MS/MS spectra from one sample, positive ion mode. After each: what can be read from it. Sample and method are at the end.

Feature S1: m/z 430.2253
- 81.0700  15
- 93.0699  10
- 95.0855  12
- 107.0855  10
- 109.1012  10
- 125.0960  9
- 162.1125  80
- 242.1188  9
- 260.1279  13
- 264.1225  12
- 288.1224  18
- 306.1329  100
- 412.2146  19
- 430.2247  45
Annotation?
Losses from the precursor: H2O to 412.2146. Low-mass fragments fit 162.1125 C7H16NO3+, 125.0960 C8H13O+, 109.1012 C8H13+, 107.0855 C8H11+, 95.0855 C7H11+, 93.0699 C7H9+, 81.0700 C6H9+. Retention 246 s.

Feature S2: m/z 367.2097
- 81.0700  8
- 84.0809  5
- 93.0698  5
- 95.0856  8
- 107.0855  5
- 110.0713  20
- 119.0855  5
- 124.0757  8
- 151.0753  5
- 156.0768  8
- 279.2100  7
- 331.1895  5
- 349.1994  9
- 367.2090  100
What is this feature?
Losses from the precursor: H2O to 349.1994, 2 H2O to 331.1895. Low-mass fragments fit 156.0768 C6H10N3O2+, 124.0757 C7H10NO+, 119.0855 C9H11+, 110.0713 C5H8N3+, 107.0855 C8H11+, 95.0856 C7H11+, 93.0698 C7H9+, 84.0809 C5H10N+, 81.0700 C6H9+. Commonly read as 110.0713 (histidine immonium), 84.0809 (lysine or pipecolate immonium), though other structures fit. Tentative formulas, best first: C19H28N4NaO2+ 0.09. Retention 247 s.

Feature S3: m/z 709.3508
- 60.0560  21
- 70.0654  84 <C4H8N+>
- 72.0810  9 <C4H10N+>
- 79.0543  9 <C6H7+>
- 81.0336  15 <C5H5O+>
- 83.0493  8 <C5H7O+>
- 89.0597  11
- 91.0541  7 <C7H7+>
- 112.0868  30
- 114.0913  62 <C6H12NO+>
- 114.1025  37
- 156.1132  8
- 173.1397  100
- 217.1298  46
Annotation?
Ion formula probably C34H58N2NaO8S2+. Another ion of the same compound would help confirm this. Retention 248 s.

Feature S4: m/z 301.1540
- 70.0654  5 <C4H8N+>
- 72.0810  5 <C4H10N+>
- 81.0701  6 <C6H9+>
- 84.0809  5 <C5H10N+>
- 89.0597  8
- 93.0698  6 <C7H9+>
- 95.0855  6 <C7H11+>
- 109.1012  4 <C8H13+ (loss of C9H8N2O3)>
- 121.1011  6
- 266.2109  6
- 273.1594  18 <C16H21N2O2+ (loss of CO)>
- 282.2433  11
- 283.2447  4
- 301.1542  100 <precursor>
What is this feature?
Ion formula probably C17H21N2O3+. This scan alone may not settle the call. Retention 248 s.
Chance of each structure for C17H17NO3 [M+NH4]+: Morphinone, CN1CCC23c4c5ccc(O)c4OC2C(=O)C=CC3C1C5: 0.30 | not listed: 0.70

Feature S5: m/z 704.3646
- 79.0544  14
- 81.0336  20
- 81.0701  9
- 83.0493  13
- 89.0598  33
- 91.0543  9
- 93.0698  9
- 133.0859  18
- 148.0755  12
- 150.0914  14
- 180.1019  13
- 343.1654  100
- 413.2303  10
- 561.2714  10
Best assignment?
Low-mass fragments fit 150.0914 C9H12NO+, 133.0859 C6H13O3+, 93.0698 C7H9+, 91.0543 C7H7+, 89.0598 C4H9O2+, 83.0493 C5H7O+, 81.0701 C6H9+, 81.0336 C5H5O+, 79.0544 C6H7+. Commonly read as 133.0859 (polyethylene glycol unit), 89.0598 (polyethylene glycol unit), though other structures fit. Retention 249 s.

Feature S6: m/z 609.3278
- 124.0756  12 <C7H10NO+>
- 164.0706  2
- 180.1018  100 <C10H14NO2+>
- 181.1053  4
- 182.0810  2
- 287.1381  1
- 303.1696  35 <C17H23N2O3+>
- 304.1729  3
- 317.1492  2
- 484.2438  2
Which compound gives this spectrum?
Ion formula probably C33H45N4O7+. Likely class: Tetrapyrroles and derivatives. Retention 249 s.

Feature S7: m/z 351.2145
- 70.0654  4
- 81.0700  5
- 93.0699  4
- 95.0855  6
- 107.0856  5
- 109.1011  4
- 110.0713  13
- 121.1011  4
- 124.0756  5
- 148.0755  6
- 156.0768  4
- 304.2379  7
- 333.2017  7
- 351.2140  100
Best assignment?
Low-mass fragments fit 156.0768 C6H10N3O2+, 124.0756 C7H10NO+, 110.0713 C5H8N3+, 109.1011 C8H13+, 107.0856 C8H11+, 95.0855 C7H11+, 93.0699 C7H9+, 81.0700 C6H9+, 70.0654 C4H8N+. Commonly read as 110.0713 (histidine immonium), 70.0654 (proline immonium), though other structures fit. Retention 250 s.

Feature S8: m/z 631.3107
- 89.0597  4
- 132.0419  17 <C6H7NNaO+>
- 133.0858  2
- 146.0575  5 <C7H9NNaO+>
- 191.0552  2
- 202.0837  42 <C10H13NNaO2+>
- 203.0875  2
- 204.0631  23 <C9H11NNaO3+>
- 205.0708  10 <C8H13O6+>
- 206.0787  6 <C9H13NNaO3+>
- 325.1519  18
- 329.1468  100
- 330.1501  8
- 631.3106  4 <precursor>
Identity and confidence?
Ion formula probably C33H44N4NaO7+. Retention 251 s.
Chance of each structure for C33H44N4O7 [M+Na]+: CCC1=C(C)C(Cc2[nH]c(Cc3[nH]c(CC4NC(=O)C(C)=C4CCO)c(C)c3CCC(=O)O)c(CCC(=O)O)c2C)NC1=O: 0.25 | not listed: 0.75

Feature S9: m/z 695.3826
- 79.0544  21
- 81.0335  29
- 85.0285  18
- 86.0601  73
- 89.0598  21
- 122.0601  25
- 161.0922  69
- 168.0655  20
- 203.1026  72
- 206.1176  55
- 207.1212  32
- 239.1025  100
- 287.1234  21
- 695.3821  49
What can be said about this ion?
Low-mass fragments fit 168.0655 C8H10NO3+, 161.0922 C6H13N2O3+, 122.0601 C7H8NO+, 89.0598 C4H9O2+, 86.0601 C4H8NO+, 85.0285 C4H5O2+, 81.0335 C5H5O+, 79.0544 C6H7+. Commonly read as 89.0598 (polyethylene glycol unit), though other structures fit. Retention 252 s.

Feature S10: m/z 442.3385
- 57.0339  8 <C3H5O+>
- 59.0496  100 <C3H7O+>
- 99.0804  2
- 115.0753  4
- 117.0910  41 <C6H13O2+>
- 159.1168  2
- 175.1329  15 <C9H19O3+>
- 233.1744  4 <C12H25O4+>
- 305.1486  2
- 335.2365  4
- 353.2476  15
- 354.2513  2
- 371.2582  12
- 425.3107  2
Best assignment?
Ion formula probably C21H48NO8+. Another ion of the same compound would help confirm this. Retention 252 s.

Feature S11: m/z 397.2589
- 67.0545  18 <C5H7+>
- 81.0700  29 <C6H9+>
- 93.0699  24 <C7H9+>
- 95.0855  30 <C7H11+>
- 107.0855  19 <C8H11+>
- 109.1012  21 <C8H13+>
- 111.0917  18
- 119.0855  18 <C9H11+>
- 133.1012  18 <C10H13+>
- 145.1011  18 <C11H13+>
- 272.1278  100
- 379.2973  24
- 380.2214  19
- 397.2586  18 <precursor>
Best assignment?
Ion formula probably C22H37O6+. Another ion of the same compound would help confirm this. Retention 252 s.

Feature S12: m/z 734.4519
- 79.0544  21 <C6H7+>
- 81.0337  30 <C5H5O+>
- 81.0700  13 <C6H9+>
- 83.0493  16 <C5H7O+>
- 89.0597  39 <C4H9O2+>
- 91.0542  11 <C7H7+>
- 93.0699  12 <C7H9+>
- 95.0491  14 <C6H7O+>
- 105.0698  11 <C8H9+>
- 131.0854  12 <C10H11+>
- 133.0858  22 <C6H13O3+>
- 215.1279  100 <C11H19O4+>
- 259.1535  15 <C13H23O5+>
- 303.1790  12 <C15H27O6+>
Annotation?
C33H68NO16+; most likely C33H64O16 as [M+NH4]+. No structure assigned. This scan alone may not settle the call. Retention 254 s.

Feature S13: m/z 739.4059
- 55.0547  24 <C4H7+>
- 67.0546  25 <C5H7+>
- 79.0544  64 <C6H7+>
- 81.0336  100 <C5H5O+>
- 81.0700  42 <C6H9+>
- 83.0492  57 <C5H7O+>
- 91.0542  47 <C7H7+>
- 93.0699  36 <C7H9+>
- 95.0491  43 <C6H7O+>
- 95.0854  34 <C7H11+>
- 97.0648  28 <C6H9O+>
- 105.0698  43 <C8H9+>
- 107.0491  26 <C7H7O+>
- 131.0856  38 <C10H11+>
Identity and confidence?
Ion formula probably C33H64NaO16+. Another ion of the same compound would help confirm this. Retention 254 s.

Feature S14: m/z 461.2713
- 81.0699  4 <C6H9+>
- 85.0285  12 <C4H5O2+>
- 89.0597  2
- 95.0854  5 <C7H11+>
- 107.0855  3
- 109.1011  3
- 128.1070  3
- 165.0910  3
- 174.1122  5
- 281.1741  3
- 288.1226  2
- 389.2510  75 <C18H38NaO7+ (loss of C3H4O2)>
- 390.2543  6
- 461.2717  100 <precursor>
Best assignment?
C21H42NaO9+; most likely C21H42O9 as [M+Na]+. No structure assigned. This scan alone may not settle the call. Retention 254 s.
Chance of each structure for C21H42O9 [M+Na]+: CCCCCCOCCOCCOCCOCCOCCOCCOCCC(=O)O: 0.31 | CC(O)COC(C)COC(C)COC(C)COC(C)COC(C)COCCC(=O)O: 0.14 | not listed: 0.55

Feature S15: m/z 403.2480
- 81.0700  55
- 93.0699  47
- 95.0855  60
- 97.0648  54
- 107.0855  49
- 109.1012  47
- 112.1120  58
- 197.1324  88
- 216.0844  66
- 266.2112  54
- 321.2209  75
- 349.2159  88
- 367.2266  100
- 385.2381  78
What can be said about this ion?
Losses from the precursor: H2O to 385.2381, 2 H2O to 367.2266, 3 H2O to 349.2159. Low-mass fragments fit 112.1120 C7H14N+, 109.1012 C8H13+, 107.0855 C8H11+, 97.0648 C6H9O+, 95.0855 C7H11+, 93.0699 C7H9+, 81.0700 C6H9+. Retention 254 s.

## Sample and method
Organism: Homo sapiens
Acquired on: Q Exactive
Study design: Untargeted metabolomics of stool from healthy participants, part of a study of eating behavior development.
Extract: ethanol-water (9:1)
Clinical group: healthy
Method: C18 RP-UHPLC, Q Exactive, positive mode
Material: stool
Dataset: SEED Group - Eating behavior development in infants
